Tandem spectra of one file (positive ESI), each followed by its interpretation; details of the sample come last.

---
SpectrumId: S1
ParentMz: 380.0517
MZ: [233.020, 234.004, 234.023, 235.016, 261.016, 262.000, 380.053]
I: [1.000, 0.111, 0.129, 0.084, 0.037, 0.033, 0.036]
Ranked ion formulas (unconfirmed): C16H15NO8P+ (95% of fragment height). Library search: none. RT 26.3 min.

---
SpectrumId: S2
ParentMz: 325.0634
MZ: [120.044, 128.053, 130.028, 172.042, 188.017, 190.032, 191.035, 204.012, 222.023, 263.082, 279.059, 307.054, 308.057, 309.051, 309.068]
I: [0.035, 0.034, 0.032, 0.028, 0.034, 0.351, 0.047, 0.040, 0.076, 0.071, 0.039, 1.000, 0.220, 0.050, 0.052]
Ion C17H13N2O3S+, likely [M+H]+ of C17H12N2O3S; structure open. Confidence 0.73. RT 26.0 min.
Chance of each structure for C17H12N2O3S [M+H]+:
  12% O=C(O)c1ccccc1N=Cc1csc(-c2ccccc2O)n1 (in silico)
  88% not listed
Assigned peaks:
  307.054: C17H11N2O2S+ loss of H2O
  263.082: C16H11N2O2+ loss of CH2OS
  222.023: C10H8NO3S+

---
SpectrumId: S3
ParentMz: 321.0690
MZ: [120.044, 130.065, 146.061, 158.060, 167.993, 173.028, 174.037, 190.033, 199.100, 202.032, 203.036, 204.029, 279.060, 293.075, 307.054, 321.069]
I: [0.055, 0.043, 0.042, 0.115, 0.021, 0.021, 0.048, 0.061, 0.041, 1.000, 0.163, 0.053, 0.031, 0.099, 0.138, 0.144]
Ion C18H13N2O2S+, likely [M+H]+ of C18H12N2O2S; structure open. Confidence 0.85. RT 26.2 min.
Assigned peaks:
  321.069: C18H13N2O2S+ (precursor)
  307.054: C17H11N2O2S+ loss of CH2
  293.075: C17H13N2OS+ loss of CO
  202.032: C11H8NOS+
  174.037: C10H8NS+
  158.060: C10H8NO+
  146.061: C9H8NO+
  130.065: C9H8N+
  120.044: C7H6NO+

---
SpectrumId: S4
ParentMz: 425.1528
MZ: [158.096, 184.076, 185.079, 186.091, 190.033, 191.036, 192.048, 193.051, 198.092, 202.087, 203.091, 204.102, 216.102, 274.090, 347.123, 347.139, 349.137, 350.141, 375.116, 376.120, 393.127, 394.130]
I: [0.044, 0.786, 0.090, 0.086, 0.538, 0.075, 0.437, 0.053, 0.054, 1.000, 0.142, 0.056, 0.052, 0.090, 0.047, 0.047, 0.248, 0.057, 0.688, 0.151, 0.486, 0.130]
Losses from the precursor: CH4O to 393.127. Ranked ion formulas (unconfirmed): C17H26N2NaO9+ (84% of fragment height). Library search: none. RT 26.2 min.

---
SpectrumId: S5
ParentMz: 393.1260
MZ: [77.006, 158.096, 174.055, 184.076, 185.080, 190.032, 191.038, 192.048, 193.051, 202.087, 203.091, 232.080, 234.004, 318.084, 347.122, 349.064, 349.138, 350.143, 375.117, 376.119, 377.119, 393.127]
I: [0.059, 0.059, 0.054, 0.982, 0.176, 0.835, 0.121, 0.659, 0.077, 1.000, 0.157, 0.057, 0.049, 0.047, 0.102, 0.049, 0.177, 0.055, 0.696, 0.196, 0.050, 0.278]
Losses from the precursor: H2O to 375.117, CO2 to 349.138, CH2O2 to 347.122. Small ions: 158.096 C11H12N+. Ranked ion formulas (unconfirmed): C19H22FN2O4S+ (82% of fragment height). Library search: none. RT 26.1 min.

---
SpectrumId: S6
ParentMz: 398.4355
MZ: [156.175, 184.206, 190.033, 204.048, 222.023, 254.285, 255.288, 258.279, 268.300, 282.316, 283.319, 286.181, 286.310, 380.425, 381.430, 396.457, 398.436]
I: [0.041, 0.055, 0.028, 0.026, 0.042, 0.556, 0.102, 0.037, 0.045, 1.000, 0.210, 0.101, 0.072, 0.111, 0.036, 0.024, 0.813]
[M]+ of C26H56NO; a weak lead is decyl-hydroxy-dioctylazanium, CCCCCCCCCC[N+](O)(CCCCCCCC)CCCCCCCC or something close to it. Class: Organonitrogen compounds. Confidence 0.63. RT 26.3 min.
Chance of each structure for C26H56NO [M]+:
  63% decyl-hydroxy-dioctylazanium, CCCCCCCCCC[N+](O)(CCCCCCCC)CCCCCCCC
  37% not listed
Assigned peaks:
  398.436: C26H56NO+ (precursor)
  380.425: C26H54N+ loss of H2O
  286.310: C18H40NO+
  282.316: C19H40N+
  268.300: C18H38N+
  254.285: C17H36N+
  184.206: C12H26N+
  156.175: C10H22N+

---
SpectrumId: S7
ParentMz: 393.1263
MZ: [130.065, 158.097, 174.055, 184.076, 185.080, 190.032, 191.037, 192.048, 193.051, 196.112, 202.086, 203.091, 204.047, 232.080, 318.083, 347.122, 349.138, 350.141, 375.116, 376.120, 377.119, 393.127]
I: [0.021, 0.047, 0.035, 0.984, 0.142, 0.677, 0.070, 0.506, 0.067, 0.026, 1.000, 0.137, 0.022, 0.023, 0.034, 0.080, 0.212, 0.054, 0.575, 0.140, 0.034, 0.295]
Losses from the precursor: H2O to 375.116, CO2 to 349.138. Ranked ion formulas (unconfirmed): C19H22FN2O4S+ (87% of fragment height). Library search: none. RT 26.1 min.

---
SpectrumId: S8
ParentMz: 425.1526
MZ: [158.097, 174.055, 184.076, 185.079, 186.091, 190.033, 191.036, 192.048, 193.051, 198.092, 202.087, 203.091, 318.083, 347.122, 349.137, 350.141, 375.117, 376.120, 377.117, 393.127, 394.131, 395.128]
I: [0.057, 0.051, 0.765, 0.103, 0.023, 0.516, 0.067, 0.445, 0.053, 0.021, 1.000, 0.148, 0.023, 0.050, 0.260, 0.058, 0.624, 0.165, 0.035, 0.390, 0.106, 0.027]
Losses from the precursor: CH4O to 393.127. Small ions: 158.097 C11H12N+. Formula: undetermined. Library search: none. RT 26.3 min.

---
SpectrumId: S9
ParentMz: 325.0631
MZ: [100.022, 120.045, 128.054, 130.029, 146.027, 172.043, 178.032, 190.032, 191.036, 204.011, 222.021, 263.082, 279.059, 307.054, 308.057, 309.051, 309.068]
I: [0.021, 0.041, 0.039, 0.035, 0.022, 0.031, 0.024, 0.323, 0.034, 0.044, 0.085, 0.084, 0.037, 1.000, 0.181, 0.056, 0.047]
Ion C17H13N2O3S+, likely [M+H]+ of C17H12N2O3S; structure open. Confidence 0.73. RT 26.0 min.
Chance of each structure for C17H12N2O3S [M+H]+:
  12% O=C(O)c1ccccc1N=Cc1csc(-c2ccccc2O)n1 (in silico)
  88% not listed
Assigned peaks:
  307.054: C17H11N2O2S+ loss of H2O
  263.082: C16H11N2O2+ loss of CH2OS
  222.021: C10H8NO3S+
  204.011: C10H6NO2S+
  120.045: C7H6NO+

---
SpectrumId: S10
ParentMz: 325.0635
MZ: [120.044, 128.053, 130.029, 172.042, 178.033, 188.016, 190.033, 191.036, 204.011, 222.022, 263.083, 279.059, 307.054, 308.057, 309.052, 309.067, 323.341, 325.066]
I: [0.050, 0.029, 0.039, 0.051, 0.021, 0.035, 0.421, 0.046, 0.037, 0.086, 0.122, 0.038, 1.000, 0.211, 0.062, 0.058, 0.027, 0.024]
Ion C17H13N2O3S+, likely [M+H]+ of C17H12N2O3S; structure open. Confidence 0.73. RT 26.0 min.
Chance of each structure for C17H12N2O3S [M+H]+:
  12% O=C(O)c1ccccc1N=Cc1csc(-c2ccccc2O)n1 (in silico)
  88% not listed
Assigned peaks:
  325.066: C17H13N2O3S+ (precursor)
  307.054: C17H11N2O2S+ loss of H2O
  263.083: C16H11N2O2+ loss of CH2OS
  222.022: C10H8NO3S+
  120.044: C7H6NO+

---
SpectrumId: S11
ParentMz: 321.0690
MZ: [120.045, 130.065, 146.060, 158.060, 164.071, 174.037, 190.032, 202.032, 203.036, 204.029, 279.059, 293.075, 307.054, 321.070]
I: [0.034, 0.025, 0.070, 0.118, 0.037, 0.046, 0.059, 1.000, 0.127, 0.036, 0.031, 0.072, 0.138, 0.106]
Ion C18H13N2O2S+, likely [M+H]+ of C18H12N2O2S; structure open. Confidence 0.85. RT 26.2 min.
Assigned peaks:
  321.070: C18H13N2O2S+ (precursor)
  307.054: C17H11N2O2S+ loss of CH2
  293.075: C17H13N2OS+ loss of CO
  202.032: C11H8NOS+
  174.037: C10H8NS+
  158.060: C10H8NO+
  146.060: C9H8NO+

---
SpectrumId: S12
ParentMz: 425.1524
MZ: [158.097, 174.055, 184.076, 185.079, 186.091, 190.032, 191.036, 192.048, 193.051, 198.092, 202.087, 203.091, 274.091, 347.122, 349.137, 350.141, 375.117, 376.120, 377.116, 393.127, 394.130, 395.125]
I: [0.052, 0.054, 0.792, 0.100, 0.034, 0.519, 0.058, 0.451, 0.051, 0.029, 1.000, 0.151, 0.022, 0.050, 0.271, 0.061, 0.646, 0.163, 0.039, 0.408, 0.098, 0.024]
Losses from the precursor: CH4O to 393.127. Small ions: 158.097 C11H12N+. Formula: undetermined. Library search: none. RT 26.2 min.

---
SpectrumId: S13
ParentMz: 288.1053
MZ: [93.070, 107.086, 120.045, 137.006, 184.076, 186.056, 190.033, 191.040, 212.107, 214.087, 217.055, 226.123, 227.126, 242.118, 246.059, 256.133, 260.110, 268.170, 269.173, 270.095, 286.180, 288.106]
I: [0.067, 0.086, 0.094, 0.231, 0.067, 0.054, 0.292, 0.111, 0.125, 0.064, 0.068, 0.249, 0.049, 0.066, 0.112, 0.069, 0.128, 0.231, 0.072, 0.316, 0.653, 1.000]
Losses from the precursor: H2O to 270.095, CO to 260.110, C3H6 to 246.059. Small ions: 107.086 C8H11+, 93.070 C7H9+. Formula: undetermined. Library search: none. RT 26.2 min.

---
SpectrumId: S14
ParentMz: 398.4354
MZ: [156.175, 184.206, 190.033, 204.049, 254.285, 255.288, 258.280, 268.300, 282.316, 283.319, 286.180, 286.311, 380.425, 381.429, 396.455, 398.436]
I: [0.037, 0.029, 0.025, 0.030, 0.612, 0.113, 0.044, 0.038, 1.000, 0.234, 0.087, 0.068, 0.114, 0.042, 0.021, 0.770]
[M]+ of C26H56NO; a weak lead is decyl-hydroxy-dioctylazanium, CCCCCCCCCC[N+](O)(CCCCCCCC)CCCCCCCC or something close to it. Class: Organonitrogen compounds. Confidence 0.63. RT 26.3 min.
Chance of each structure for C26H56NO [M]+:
  63% decyl-hydroxy-dioctylazanium, CCCCCCCCCC[N+](O)(CCCCCCCC)CCCCCCCC
  37% not listed
Assigned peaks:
  398.436: C26H56NO+ (precursor)
  380.425: C26H54N+ loss of H2O
  286.311: C18H40NO+
  282.316: C19H40N+
  258.280: C16H36NO+
  254.285: C17H36N+

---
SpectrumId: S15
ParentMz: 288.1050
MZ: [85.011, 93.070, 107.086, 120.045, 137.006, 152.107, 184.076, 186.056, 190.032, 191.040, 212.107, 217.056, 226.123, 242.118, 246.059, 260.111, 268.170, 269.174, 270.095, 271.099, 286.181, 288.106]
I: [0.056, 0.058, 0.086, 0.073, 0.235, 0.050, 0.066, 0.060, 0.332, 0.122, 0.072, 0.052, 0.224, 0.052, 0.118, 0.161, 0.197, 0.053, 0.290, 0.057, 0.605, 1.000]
Losses from the precursor: H2O to 270.095, CO to 260.111, C3H6 to 246.059. Small ions: 107.086 C8H11+, 93.070 C7H9+. Formula: undetermined. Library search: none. RT 26.1 min.

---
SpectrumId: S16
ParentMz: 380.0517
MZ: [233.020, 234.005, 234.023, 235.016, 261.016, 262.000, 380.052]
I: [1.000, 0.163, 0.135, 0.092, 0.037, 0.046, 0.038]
Ranked ion formulas (unconfirmed): C16H15NO8P+ (95% of fragment height). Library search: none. RT 26.3 min.

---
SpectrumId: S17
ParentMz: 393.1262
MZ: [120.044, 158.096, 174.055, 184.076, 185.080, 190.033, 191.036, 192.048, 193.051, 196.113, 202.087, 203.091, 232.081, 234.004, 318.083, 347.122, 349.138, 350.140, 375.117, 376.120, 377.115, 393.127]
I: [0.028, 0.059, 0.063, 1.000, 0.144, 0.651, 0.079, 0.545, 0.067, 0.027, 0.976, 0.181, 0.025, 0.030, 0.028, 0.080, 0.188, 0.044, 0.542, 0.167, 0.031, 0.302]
Losses from the precursor: H2O to 375.117, CO2 to 349.138. Small ions: 158.096 C11H12N+. Ranked ion formulas (unconfirmed): C16H22N2NaO8+ (80% of fragment height). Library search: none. RT 26.1 min.

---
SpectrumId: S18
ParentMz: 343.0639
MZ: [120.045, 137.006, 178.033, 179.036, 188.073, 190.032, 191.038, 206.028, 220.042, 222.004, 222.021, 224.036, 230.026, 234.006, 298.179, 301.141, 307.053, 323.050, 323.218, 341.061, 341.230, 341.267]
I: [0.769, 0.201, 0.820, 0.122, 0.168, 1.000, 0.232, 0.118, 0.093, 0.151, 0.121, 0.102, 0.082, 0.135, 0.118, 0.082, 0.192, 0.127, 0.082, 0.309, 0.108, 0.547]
Formula: undetermined. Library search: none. RT 26.6 min.

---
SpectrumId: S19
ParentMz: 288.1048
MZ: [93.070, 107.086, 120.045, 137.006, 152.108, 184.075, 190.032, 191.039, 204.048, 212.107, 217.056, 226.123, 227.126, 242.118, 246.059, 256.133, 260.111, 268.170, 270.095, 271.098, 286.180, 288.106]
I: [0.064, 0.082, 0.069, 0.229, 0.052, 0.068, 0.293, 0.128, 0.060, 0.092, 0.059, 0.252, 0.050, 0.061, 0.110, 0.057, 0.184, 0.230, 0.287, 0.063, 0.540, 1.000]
Losses from the precursor: H2O to 270.095, CO to 260.111, C3H6 to 246.059. Small ions: 107.086 C8H11+, 93.070 C7H9+. Formula: undetermined. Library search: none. RT 26.2 min.

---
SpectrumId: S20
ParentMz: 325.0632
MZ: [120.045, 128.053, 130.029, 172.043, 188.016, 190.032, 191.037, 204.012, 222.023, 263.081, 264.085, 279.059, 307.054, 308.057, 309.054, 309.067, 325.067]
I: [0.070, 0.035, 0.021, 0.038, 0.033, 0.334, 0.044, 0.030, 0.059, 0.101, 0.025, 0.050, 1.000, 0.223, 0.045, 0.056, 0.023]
Ion C17H13N2O3S+, likely [M+H]+ of C17H12N2O3S; structure open. Confidence 0.73. RT 26.0 min.
Chance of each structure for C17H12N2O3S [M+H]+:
  12% O=C(O)c1ccccc1N=Cc1csc(-c2ccccc2O)n1 (in silico)
  88% not listed
Assigned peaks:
  325.067: C17H13N2O3S+ (precursor)
  307.054: C17H11N2O2S+ loss of H2O
  279.059: C16H11N2OS+ loss of CH2O2
  263.081: C16H11N2O2+ loss of CH2OS
  222.023: C10H8NO3S+
  120.045: C7H6NO+

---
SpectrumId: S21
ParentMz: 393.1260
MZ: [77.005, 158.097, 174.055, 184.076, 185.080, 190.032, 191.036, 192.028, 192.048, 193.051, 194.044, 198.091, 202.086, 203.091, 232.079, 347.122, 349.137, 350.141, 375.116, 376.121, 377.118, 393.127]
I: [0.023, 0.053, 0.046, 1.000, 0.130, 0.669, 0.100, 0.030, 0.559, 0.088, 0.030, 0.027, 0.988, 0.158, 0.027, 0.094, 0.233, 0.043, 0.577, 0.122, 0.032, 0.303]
Losses from the precursor: H2O to 375.116, CO2 to 349.137. Small ions: 158.097 C11H12N+. Formula: undetermined. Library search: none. RT 26.0 min.

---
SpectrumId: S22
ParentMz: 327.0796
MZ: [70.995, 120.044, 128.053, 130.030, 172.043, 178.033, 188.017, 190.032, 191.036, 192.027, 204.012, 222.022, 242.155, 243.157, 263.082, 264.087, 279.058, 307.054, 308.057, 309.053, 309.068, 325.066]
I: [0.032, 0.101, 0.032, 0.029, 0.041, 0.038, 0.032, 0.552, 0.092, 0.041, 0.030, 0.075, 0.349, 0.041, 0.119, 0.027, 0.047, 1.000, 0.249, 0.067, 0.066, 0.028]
Tentative composition C17H15N2O3S+. RT 26.1 min.

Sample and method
Source: Pseudomonas aeruginosa
Mass spectrometer: maXis
Preparation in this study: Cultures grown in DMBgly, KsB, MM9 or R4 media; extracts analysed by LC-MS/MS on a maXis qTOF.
Strain: TUEPA
Medium: DMBgly
Study: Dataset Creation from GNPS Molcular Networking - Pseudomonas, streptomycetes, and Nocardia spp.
